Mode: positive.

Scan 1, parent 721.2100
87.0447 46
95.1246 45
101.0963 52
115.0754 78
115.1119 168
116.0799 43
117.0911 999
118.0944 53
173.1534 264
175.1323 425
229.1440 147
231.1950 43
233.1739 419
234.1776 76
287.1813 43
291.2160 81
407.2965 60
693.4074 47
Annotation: Small ions: 173.1534 C10H21O2+, 117.0911 C6H13O2+, 115.1119 C7H15O+, 115.0754 C6H11O2+, 101.0963 C6H13O+. RT 9.9 min.

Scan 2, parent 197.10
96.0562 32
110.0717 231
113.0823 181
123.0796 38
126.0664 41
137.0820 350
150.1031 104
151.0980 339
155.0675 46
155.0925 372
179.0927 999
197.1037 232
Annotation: Small ions: 155.0925 C6H11N4O+, 113.0823 C4H9N4+. RT 9.9 min.

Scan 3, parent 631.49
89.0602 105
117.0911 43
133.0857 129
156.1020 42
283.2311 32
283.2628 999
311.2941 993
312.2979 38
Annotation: Small ions: 89.0602 C4H9O2+. RT 10.0 min.

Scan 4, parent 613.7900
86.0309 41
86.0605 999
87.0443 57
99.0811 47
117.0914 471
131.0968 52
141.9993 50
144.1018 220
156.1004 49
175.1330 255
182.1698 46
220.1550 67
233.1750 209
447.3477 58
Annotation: Small ions: 144.1018 C7H14NO2+, 117.0914 C6H13O2+, 87.0443 C4H7O2+, 86.0605 C4H8NO+. RT 10.1 min.

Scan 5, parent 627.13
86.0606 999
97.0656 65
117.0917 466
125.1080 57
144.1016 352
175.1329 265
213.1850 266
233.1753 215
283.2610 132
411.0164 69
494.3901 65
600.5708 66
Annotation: Small ions: 144.1016 C7H14NO2+, 86.0606 C4H8NO+. RT 10.3 min.

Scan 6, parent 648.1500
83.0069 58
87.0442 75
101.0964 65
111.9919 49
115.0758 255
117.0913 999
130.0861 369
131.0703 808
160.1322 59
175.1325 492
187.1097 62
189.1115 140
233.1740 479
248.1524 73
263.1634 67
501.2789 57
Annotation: Small ions: 131.0703 C6H11O3+, 130.0861 C6H12NO2+, 117.0913 C6H13O2+, 115.0758 C6H11O2+, 101.0964 C6H13O+, 87.0442 C4H7O2+. RT 10.4 min.

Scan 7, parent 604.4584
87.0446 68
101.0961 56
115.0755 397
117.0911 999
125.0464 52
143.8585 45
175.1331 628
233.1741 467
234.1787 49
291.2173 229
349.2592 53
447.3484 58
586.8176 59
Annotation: Small ions: 117.0911 C6H13O2+, 115.0755 C6H11O2+, 101.0961 C6H13O+, 87.0446 C4H7O2+. RT 10.6 min.

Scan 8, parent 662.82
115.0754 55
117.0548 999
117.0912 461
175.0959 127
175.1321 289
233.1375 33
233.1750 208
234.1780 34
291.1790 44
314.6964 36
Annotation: Small ions: 117.0912 C6H13O2+, 117.0548 C5H9O3+, 115.0754 C6H11O2+. RT 10.6 min.

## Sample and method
Organism or sample type: Homo sapiens
Instrument: Q Exactive
Study design: Fecal samples from participants of a citizen-science gut microbiome project (American Gut and UK gut) were analysed by mass spectrometry.
This injection: method: Q Exactive; material: feces
Dataset: AMG SeedGrant
Keywords: fecal, American gut, uk gut
